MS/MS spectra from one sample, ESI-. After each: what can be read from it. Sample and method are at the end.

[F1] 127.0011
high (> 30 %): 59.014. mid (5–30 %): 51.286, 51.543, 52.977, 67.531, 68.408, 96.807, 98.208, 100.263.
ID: Best ion formula, uncertain: C3H4NaO4-. This ion alone may not settle the call. Some main peaks are unassigned, so the spectrum may be mixed. Elutes at 17.0 min. CE 35.

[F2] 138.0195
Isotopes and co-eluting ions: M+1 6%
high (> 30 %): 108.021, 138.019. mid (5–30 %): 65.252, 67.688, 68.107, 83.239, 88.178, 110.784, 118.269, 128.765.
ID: Ion formula C6H4NO3-; adduct and structure open. A better scan would help confirm this. Elutes at 17.0 min. CE 35.

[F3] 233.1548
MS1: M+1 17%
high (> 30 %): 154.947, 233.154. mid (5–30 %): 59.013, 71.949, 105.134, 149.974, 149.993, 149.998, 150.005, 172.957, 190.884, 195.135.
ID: Best ion formula, uncertain: C15H21O2-. A better scan would help confirm this. Some main peaks are unassigned, so the spectrum may be mixed. Elutes at 17.0 min. CE 35.

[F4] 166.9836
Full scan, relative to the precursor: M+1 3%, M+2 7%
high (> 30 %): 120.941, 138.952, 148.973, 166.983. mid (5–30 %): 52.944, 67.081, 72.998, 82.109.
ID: Likely inorganic or metal-containing ion. A better scan would help confirm this. Estimated probability 0.78. Elutes at 17.0 min. CE 35.

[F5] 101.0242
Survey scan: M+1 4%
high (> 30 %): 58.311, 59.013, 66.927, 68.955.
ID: Ion formula C4H5O3-; adduct and structure open. A better scan would help confirm this. Some main peaks are unassigned, so the spectrum may be mixed. Elutes at 17.0 min. CE 35.

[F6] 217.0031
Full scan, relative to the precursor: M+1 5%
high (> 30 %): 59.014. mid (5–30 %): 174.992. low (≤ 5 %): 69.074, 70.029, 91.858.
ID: Precursor loses C2H2O to 174.992. Elutes at 17.0 min. CE 35.

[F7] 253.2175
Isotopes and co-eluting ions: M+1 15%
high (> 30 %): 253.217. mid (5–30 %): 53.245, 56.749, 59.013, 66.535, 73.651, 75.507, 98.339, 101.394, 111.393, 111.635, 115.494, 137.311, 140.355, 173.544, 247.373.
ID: Best ion formula, uncertain: C16H29O2-. A better scan would help confirm this. Elutes at 17.0 min. CE 35.

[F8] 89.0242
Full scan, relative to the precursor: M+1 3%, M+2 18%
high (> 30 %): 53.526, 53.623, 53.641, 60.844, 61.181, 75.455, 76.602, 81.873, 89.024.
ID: Ion formula C3H5O3-; adduct and structure open. May be an in-source fragment. Some main peaks are unassigned, so the spectrum may be mixed. Elutes at 17.0 min. CE 35.

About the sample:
Species: Vibrio cholerae
MS platform: Thermo Fusion Orbitrap
Study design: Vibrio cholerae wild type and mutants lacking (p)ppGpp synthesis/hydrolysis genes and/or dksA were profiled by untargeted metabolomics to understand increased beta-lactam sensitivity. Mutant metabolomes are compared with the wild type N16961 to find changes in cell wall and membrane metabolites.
Material: bacterial cells
Strain: N16961 background
Method: hilic neg
This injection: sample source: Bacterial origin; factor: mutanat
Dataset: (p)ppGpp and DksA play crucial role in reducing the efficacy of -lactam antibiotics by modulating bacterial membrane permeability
